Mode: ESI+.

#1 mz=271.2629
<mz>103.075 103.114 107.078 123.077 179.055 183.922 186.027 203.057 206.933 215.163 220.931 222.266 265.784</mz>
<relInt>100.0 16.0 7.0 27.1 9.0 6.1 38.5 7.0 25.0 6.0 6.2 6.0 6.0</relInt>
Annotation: Ion formula probably C17H35O2+. Much of the strong signal is not assigned to this ion. It comes off at 9.2 min.

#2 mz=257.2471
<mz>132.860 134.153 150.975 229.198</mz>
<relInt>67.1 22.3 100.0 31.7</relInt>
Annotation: Ion formula probably C16H33O2+. Much of the strong signal is not assigned to this ion. It comes off at 8.1 min.

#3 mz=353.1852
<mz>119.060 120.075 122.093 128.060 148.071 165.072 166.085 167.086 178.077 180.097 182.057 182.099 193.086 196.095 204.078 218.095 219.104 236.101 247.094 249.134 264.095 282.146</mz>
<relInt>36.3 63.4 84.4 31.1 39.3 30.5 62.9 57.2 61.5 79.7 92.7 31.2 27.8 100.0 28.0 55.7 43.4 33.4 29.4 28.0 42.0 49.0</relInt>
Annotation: Ion formula probably C21H25N2O3+. This scan alone may not settle the call. Much of the strong signal is not assigned to this ion. It comes off at 10.8 min.

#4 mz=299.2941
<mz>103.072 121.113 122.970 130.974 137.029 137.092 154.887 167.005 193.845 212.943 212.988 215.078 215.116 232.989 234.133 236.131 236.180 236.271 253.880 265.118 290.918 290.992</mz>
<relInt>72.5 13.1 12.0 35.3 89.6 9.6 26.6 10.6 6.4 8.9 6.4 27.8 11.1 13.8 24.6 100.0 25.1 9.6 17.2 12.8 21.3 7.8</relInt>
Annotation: Ion formula C19H39O2+; adduct and structure open. This scan alone may not settle the call. Much of the strong signal is not assigned to this ion. It comes off at 8.4 min.

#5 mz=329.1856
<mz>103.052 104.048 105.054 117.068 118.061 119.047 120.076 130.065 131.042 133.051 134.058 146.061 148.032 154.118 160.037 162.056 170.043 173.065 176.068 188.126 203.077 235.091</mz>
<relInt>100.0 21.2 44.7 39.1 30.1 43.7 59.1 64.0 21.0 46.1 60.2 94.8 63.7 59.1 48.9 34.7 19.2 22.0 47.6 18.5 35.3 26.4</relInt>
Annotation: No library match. No formula scored well. Small ions: 130.065 C9H8N+, 105.054 C4H9O3+. It comes off at 11.9 min.

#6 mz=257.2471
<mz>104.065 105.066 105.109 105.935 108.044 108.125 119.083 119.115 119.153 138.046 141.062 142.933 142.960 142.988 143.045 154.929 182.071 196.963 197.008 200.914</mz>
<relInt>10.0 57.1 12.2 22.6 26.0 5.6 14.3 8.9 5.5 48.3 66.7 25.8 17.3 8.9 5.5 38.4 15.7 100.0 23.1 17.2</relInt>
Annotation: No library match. No formula scored well. It comes off at 9.6 min.

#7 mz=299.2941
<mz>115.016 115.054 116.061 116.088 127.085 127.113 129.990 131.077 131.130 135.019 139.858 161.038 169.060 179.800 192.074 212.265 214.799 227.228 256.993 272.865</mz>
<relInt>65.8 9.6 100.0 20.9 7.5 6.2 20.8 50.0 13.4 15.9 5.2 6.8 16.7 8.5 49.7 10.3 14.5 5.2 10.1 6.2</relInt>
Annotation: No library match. No formula scored well. It comes off at 10.6 min.

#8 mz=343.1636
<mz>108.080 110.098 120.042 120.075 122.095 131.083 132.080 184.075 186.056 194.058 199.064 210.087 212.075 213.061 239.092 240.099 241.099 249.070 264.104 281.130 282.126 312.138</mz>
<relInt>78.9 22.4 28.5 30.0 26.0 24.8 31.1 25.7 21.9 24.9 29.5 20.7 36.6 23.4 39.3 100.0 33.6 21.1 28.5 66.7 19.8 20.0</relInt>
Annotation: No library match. No formula scored well. Small ions: 132.080 C9H10N+, 108.080 C7H10N+. It comes off at 12.0 min.

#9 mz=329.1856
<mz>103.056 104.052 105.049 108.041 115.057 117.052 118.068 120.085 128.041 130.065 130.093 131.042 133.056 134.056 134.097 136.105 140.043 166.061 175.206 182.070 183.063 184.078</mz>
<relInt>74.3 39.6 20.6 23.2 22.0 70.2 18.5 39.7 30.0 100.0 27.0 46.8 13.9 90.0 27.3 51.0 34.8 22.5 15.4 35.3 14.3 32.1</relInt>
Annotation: Ion formula probably C19H25N2O3+. Much of the strong signal is not assigned to this ion. It comes off at 9.8 min.

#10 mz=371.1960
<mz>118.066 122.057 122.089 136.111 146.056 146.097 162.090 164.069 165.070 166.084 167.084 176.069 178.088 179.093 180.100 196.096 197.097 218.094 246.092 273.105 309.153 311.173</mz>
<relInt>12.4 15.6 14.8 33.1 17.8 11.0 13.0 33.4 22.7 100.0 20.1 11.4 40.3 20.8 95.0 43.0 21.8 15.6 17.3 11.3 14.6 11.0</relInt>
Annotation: Ion formula probably C21H27N2O4+. This scan alone may not settle the call. It comes off at 10.7 min.

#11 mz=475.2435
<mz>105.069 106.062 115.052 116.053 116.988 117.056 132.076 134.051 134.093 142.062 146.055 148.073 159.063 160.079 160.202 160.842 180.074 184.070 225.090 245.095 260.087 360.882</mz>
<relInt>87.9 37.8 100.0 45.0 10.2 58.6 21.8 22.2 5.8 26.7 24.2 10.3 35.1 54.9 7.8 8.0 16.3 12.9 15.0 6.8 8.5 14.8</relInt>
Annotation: Ion formula probably C25H35N2O7+. This scan alone may not settle the call. Much of the strong signal is not assigned to this ion. It comes off at 10.7 min.

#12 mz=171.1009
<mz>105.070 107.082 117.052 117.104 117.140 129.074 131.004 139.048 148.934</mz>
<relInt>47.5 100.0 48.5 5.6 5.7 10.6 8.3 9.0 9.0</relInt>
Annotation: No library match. No formula scored well. Small ions: 105.070 C8H9+. It comes off at 10.1 min.

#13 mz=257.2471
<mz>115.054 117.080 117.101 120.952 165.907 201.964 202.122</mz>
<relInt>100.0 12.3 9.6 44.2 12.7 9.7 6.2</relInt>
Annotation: Ion formula probably C16H33O2+. It comes off at 4.4 min.

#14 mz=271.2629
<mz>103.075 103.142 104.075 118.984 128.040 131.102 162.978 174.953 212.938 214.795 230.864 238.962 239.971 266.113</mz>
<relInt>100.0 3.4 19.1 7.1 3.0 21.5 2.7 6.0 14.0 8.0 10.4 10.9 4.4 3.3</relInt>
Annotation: Ion C17H35O2+, likely [M+H]+ of C17H34O2; structure open. Estimated probability 0.72. It comes off at 6.3 min.
Peak assignments: 103.075 C5H11O2+ loss of C12H24
Ranked candidates for C17H34O2 [M+H]+: 0.11 Ethyl pentadecanoate, CCCCCCCCCCCCCCC(=O)OCC; 0.08 Methyl hexadecanoate, CCCCCCCCCCCCCCCC(=O)OC; 0.03 decyl heptanoate, CCCCCCCCCCOC(=O)CCCCCC; 0.03 dodecyl pentanoate, CCCCCCCCCCCCOC(=O)CCCC; 0.03 10-methylundecyl pentanoate, CCCCC(=O)OCCCCCCCCCC(C)C; 0.72 other

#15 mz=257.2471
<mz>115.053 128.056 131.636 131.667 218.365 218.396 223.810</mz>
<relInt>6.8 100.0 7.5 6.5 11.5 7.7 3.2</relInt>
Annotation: Ion formula probably C16H33O2+. Much of the strong signal is not assigned to this ion. It comes off at 4.8 min.

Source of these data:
Species: Mostuea brunonis
MS platform: Agilent 6530 QTOF
Preparation in this study: Stem alkaloid extract analysed on an Agilent 6530 QTOF.
Material: stem
Extract: alkaloid extract
Method: Agilent 6530 QTOF
Dataset: Mostuea brunonis stem alkaloid extract
